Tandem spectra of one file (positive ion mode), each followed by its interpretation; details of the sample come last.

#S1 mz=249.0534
203.047:100[C7H11N2O3S+ loss of CH2O2] 249.055:73[C8H13N2O5S+ precursor] 123.055:60[C6H7N2O+ loss of C2H6O4S] 100.022:27[C4H6NS+ loss of C4H7NO5] 146.025:27 162.025:20 204.052:13 136.067:13 150.054:12[C8H8NO2+ loss of H5NO3S] 137.046:12[C7H7NO2+•] 232.016:11 116.022:11 144.010:10[C5H6NO2S+ loss of C3H7NO3] 140.069:10[C7H10NO2+ loss of CH3NO3S] 206.981:9 214.015:8[C8H8NO4S+ loss of H2O + NH3] 84.047:8 173.978:8 112.019:7 177.045:7 188.976:6 122.057:5 174.173:5 164.975:4
Result: Ion formula probably C8H13N2O5S+. Estimated probability 0.61. Retention 0.5 min.
Possible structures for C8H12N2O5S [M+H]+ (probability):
4-methylsulfonyl-2-(2-oxo-1H-imidazol-3-yl)butanoic acid, CS(=O)(=O)CCC(C(=O)O)n1cc[nH]c1=O, p=10%
something else, p=90%

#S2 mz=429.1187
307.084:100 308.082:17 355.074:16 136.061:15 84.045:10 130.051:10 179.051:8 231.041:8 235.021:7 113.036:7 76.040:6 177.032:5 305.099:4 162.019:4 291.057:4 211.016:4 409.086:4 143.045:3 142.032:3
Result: By mass alone: 84.045 C4H6NO+, 76.040 C2H6NO2+. No confident formula. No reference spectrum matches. Retention 0.6 min.

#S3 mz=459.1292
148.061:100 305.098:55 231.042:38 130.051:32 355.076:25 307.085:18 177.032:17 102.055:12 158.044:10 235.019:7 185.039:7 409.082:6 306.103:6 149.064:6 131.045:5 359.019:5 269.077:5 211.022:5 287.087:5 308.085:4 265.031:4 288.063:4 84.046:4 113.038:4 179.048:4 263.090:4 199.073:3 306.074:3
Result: Likely metal adduct ion. Estimated probability 0.52. Retention 0.6 min.

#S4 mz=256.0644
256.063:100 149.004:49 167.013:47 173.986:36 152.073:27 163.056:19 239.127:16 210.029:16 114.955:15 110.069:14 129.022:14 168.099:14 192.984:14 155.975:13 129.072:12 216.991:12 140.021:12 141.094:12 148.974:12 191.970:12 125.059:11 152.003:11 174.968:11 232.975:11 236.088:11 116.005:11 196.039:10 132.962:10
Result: Ion formula probably C11H14NO4S+. A better scan would help confirm this. Much of the strong signal is not assigned to this ion. Retention 1.7 min.

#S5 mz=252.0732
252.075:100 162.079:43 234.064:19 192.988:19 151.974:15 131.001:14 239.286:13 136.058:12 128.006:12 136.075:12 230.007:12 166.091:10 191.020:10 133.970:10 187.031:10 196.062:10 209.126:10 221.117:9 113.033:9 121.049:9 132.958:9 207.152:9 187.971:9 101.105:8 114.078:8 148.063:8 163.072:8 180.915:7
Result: By mass alone: 113.033 C4H5N2O2+. No confident formula. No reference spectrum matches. Retention 1.7 min.

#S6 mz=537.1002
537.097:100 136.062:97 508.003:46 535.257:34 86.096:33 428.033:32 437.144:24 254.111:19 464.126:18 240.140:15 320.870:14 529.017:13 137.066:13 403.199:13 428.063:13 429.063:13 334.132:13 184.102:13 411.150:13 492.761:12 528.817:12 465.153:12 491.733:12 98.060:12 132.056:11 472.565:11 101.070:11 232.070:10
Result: By mass alone: 101.070 C4H9N2O+, 86.096 C5H12N+. No confident formula. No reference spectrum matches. Retention 2.0 min.

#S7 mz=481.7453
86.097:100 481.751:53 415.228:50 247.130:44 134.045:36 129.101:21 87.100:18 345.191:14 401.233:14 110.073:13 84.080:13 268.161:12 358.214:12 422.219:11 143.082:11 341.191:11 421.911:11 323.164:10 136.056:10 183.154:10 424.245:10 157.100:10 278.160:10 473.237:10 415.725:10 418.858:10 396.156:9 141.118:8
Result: By mass alone: 86.097 C5H12N+, 84.080 C5H10N+. No confident formula. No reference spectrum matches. Retention 2.1 min.

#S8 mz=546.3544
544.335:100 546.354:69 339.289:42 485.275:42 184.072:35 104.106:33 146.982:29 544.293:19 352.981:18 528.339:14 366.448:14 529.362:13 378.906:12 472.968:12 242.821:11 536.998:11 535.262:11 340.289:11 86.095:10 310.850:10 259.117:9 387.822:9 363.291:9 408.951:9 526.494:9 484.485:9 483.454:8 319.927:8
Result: Ion formula probably C28H53NO7P+. Retention 4.4 min.

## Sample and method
Source: Mus musculus
Instrument: maXis
Health: autism spectrum disorder model
Dataset: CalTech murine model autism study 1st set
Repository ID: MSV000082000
